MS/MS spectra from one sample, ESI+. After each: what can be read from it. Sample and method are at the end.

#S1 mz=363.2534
[149.023, 100] C8H5O3+
[M+H]+ of C22H34O4; a weak lead is Diheptyl phthalate, CCCCCCCOC(=O)c1ccccc1C(=O)OCCCCCCC or something close to it. Class: Benzene and substituted derivatives. Confidence 0.66. Observed at 23.9 min.
Possible structures for C22H34O4 [M+H]+ (probability): Diheptyl phthalate, CCCCCCCOC(=O)c1ccccc1C(=O)OCCCCCCC, p=0.30; Diisoheptyl phthalate, CC(C)CCCCOC(=O)c1ccccc1C(=O)OCCCCC(C)C, p=0.08; none of these, p=0.62

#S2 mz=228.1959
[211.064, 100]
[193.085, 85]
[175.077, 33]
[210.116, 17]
Ion formula C13H26NO2+; adduct and structure open. A better scan would help confirm this. Some main peaks are unassigned, so the spectrum may be mixed. Observed at 24.5 min.

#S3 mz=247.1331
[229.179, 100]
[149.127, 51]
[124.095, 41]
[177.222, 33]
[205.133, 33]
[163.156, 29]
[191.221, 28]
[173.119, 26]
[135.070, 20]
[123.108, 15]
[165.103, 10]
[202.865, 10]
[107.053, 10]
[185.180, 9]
Ion formula probably C15H19O3+. A better scan would help confirm this. Some main peaks are unassigned, so the spectrum may be mixed. Observed at 24.5 min.

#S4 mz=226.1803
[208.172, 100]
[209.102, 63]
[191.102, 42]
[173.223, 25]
Ion formula probably C13H24NO2+. Some main peaks are unassigned, so the spectrum may be mixed. Observed at 24.6 min.

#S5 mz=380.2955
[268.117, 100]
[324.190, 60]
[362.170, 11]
Ion formula C26H38NO+; adduct and structure open. A better scan would help confirm this. Observed at 24.6 min.

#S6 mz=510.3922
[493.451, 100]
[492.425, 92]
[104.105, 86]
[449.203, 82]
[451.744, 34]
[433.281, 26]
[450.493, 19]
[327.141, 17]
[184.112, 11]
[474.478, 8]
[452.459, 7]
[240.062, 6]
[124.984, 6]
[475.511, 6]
Ion formula probably C26H57NO6P+. Observed at 24.7 min.

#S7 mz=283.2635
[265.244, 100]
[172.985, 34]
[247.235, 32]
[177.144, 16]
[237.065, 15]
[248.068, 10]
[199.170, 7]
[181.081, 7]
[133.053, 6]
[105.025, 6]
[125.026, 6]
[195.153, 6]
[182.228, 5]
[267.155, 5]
Ion formula probably C18H35O2+. Observed at 24.8 min.

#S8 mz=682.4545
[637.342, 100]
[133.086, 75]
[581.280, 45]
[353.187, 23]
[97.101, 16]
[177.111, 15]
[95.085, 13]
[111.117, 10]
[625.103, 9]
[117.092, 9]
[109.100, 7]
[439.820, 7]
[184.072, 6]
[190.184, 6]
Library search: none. No formula scored well. By mass alone: 133.086 C6H13O3+, 117.092 C6H13O2+, 111.117 C8H15+, 97.101 C7H13+, 95.085 C7H11+. Possible markers: 133.086 (polyethylene glycol unit). Observed at 24.8 min.

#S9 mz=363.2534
[149.023, 100] C8H5O3+
[M+H]+ of C22H34O4; a weak lead is Diheptyl phthalate, CCCCCCCOC(=O)c1ccccc1C(=O)OCCCCCCC or something close to it. Confidence 0.66. Observed at 25.0 min.
Possible structures for C22H34O4 [M+H]+ (probability): Diheptyl phthalate, CCCCCCCOC(=O)c1ccccc1C(=O)OCCCCCCC, p=0.30; Diisoheptyl phthalate, CC(C)CCCCOC(=O)c1ccccc1C(=O)OCCCCC(C)C, p=0.05; none of these, p=0.65

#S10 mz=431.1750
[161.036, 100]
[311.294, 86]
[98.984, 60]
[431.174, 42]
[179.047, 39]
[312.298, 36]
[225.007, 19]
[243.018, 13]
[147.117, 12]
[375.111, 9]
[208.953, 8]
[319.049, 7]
Ion formula probably C20H33O6P2+. Observed at 25.1 min.

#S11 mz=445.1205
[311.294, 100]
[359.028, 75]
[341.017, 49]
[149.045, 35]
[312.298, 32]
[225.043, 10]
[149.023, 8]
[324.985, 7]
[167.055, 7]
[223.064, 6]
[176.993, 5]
Reads as siloxane background ion. Confidence 0.95. Observed at 25.3 min.

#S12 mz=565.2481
[223.051, 100] C11H12O3P+
[565.247, 62] precursor
[215.143, 41] C15H19O+
[377.091, 36] C15H23O7P2+
[279.114, 35] C15H20O3P+
[159.080, 26] C11H11O+
[453.122, 19] C21H27O7P2+
[271.205, 18] C19H27O+
[147.117, 17] C11H15+
[241.062, 15] C11H14O4P+
[239.046, 14] C11H12O4P+
[321.028, 14] C11H15O7P2+
[397.060, 11] C17H19O7P2+
[509.186, 11] C25H35O7P2+
Ion formula probably C29H43O7P2+. Confidence 0.58. Observed at 25.4 min.

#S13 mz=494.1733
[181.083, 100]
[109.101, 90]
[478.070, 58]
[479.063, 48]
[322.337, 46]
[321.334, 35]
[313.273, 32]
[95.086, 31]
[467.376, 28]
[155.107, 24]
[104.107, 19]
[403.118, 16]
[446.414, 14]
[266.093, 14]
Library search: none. No formula scored well. By mass alone: 155.107 C9H15O2+, 109.101 C8H13+, 104.107 C5H14NO+, 95.086 C7H11+. Possible markers: 104.107 (choline). Observed at 25.5 min.

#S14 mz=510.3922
[104.107, 100] C5H14NO+
[510.390, 39] precursor
[184.073, 16] C5H15NO4P+
Probably LPC O-18:0, C26H56NO6P, as [M+H]+. Confidence 0.75. Observed at 25.6 min.

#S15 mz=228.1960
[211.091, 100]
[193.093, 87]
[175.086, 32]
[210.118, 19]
Ion formula C13H26NO2+; adduct and structure open. A better scan would help confirm this. Some main peaks are unassigned, so the spectrum may be mixed. Observed at 25.7 min.

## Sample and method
Organism or sample type: Homo sapiens
Acquired on: LTQ Orbitrap Velos
This injection: extract: MPLEx chloroform/methanol, organic phase (lipids); treatment: pandemic H1N1 influenza virus (Cal04); strain: Calu-3; time: 0 h; method: lipidomics LC-MS/MS, positive mode, C18 column, LTQ Orbitrap Velos; material: cultured lung cells, lipid extract
Dataset: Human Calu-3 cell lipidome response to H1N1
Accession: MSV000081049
